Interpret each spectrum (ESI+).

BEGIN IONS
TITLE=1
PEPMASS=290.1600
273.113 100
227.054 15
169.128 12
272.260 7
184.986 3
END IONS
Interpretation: The ion is C13H24NO6+. This scan alone may not settle the call. Some main peaks are unassigned, so the spectrum may be mixed. Retention time: 62 s.

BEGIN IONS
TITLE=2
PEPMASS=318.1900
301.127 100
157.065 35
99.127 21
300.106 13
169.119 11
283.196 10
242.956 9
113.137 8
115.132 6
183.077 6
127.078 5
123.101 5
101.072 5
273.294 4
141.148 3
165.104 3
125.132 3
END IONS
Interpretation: The ion is C15H28NO6+. This scan alone may not settle the call. Some main peaks are unassigned, so the spectrum may be mixed. Retention time: 80 s.

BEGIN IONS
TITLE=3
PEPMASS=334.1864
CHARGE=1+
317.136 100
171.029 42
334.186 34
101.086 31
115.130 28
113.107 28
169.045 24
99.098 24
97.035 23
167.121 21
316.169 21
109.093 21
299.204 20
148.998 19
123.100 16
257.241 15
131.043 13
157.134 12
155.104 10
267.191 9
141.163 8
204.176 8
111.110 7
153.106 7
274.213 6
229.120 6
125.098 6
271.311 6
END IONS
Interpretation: Low-mass fragments fit 113.107 C6H13N2+. Retention time: 102 s.

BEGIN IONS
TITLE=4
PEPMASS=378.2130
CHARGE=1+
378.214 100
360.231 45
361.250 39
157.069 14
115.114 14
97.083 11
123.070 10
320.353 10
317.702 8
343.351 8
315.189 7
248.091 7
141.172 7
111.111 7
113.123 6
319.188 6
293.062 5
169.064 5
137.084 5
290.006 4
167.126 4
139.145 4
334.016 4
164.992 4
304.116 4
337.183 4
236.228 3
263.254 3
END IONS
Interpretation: Tentative composition C18H28N5O4+. This scan alone may not settle the call. Some main peaks are unassigned, so the spectrum may be mixed. Retention time: 103 s.

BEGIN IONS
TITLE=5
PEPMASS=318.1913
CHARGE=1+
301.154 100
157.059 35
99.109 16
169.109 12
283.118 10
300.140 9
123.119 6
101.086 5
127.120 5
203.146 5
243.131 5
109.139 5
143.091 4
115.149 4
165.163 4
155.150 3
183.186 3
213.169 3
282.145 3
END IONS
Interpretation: The ion is C15H28NO6+. This scan alone may not settle the call. Retention time: 105 s.

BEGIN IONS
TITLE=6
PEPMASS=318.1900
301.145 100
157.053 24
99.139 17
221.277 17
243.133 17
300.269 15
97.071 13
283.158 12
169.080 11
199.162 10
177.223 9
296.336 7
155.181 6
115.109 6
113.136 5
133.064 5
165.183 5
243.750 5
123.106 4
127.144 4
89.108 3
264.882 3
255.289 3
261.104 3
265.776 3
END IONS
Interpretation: The ion is C15H28NO6+. This scan alone may not settle the call. Some main peaks are unassigned, so the spectrum may be mixed. Retention time: 131 s.

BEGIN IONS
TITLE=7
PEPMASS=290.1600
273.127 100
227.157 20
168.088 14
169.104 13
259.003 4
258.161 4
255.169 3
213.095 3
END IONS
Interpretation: The ion is C13H24NO6+. This scan alone may not settle the call. Some main peaks are unassigned, so the spectrum may be mixed. Retention time: 137 s.

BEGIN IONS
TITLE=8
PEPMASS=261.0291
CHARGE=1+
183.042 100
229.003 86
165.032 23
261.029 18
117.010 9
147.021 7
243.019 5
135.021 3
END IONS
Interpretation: Likely metal adduct ion. Estimated probability 0.72. Retention time: 139 s.

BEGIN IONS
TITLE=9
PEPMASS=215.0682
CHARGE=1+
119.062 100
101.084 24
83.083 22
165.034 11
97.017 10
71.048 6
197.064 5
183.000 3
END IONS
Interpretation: Tentative composition C11H12NaO3+. This scan alone may not settle the call. Some main peaks are unassigned, so the spectrum may be mixed. Retention time: 141 s.

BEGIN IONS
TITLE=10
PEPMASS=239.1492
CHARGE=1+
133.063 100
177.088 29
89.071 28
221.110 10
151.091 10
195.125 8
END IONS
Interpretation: The ion is C10H23O6+. This scan alone may not settle the call. Some main peaks are unassigned, so the spectrum may be mixed. Retention time: 143 s.

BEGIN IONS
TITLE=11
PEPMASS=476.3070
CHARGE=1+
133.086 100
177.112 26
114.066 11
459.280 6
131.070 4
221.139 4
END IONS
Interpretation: Main product ions: 177.112 C8H17O4+, 133.086 C6H13O3+. [M+NH4]+ of C20H42O11, probably decaethylene glycol, OCCOCCOCCOCCOCCOCCOCCOCCOCCOCCO. Estimated probability 0.85. Retention time: 143 s.
Candidates for C20H42O11 [M+NH4]+, with the chance of each: decaethylene glycol, OCCOCCOCCOCCOCCOCCOCCOCCOCCOCCO (0.85) | not listed (0.15)

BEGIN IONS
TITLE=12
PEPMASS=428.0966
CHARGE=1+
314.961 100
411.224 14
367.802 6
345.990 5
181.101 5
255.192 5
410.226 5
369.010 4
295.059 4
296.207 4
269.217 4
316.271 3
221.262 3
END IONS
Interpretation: Tentative composition C21H23BrN3O2+. This scan alone may not settle the call. Retention time: 150 s.

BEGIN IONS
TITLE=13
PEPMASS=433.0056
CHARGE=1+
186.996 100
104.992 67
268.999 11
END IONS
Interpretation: Probably not a sample metabolite as such: salt cluster ion, C10H15O10Na6+. Estimated probability 0.87. Retention time: 158 s.

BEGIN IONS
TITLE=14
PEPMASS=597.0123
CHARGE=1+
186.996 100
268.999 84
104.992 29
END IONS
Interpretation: Probably not a sample metabolite as such: salt cluster ion, C14H21O14Na8+. Estimated probability 0.94. Retention time: 160 s.

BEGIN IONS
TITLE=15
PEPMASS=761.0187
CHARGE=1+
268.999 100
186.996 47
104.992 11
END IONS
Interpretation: Probably not a sample metabolite as such: salt cluster ion, C18H27O18Na10+. Estimated probability 0.85. Retention time: 162 s.

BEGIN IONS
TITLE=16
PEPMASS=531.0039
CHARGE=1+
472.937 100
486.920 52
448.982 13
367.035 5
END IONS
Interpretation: Likely inorganic or metal-containing ion. Estimated probability 0.65. Retention time: 163 s.

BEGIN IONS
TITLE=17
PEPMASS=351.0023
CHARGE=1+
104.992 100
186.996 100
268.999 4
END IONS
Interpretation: Probably not a sample metabolite as such: salt cluster ion, C8H12O8Na5+. Estimated probability 0.97. Retention time: 166 s.

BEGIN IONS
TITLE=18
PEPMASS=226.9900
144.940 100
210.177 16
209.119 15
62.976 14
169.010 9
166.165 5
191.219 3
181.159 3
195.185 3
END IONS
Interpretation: Likely inorganic or metal-containing ion. This scan alone may not settle the call. Estimated probability 0.51. Retention time: 167 s.

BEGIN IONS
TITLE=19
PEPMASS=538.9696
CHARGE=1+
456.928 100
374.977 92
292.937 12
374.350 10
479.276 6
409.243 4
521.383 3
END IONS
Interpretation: Likely inorganic or metal-containing ion. This scan alone may not settle the call. Estimated probability 0.78. Retention time: 168 s.

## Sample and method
MS platform: LTQ Velos ETD
Sample: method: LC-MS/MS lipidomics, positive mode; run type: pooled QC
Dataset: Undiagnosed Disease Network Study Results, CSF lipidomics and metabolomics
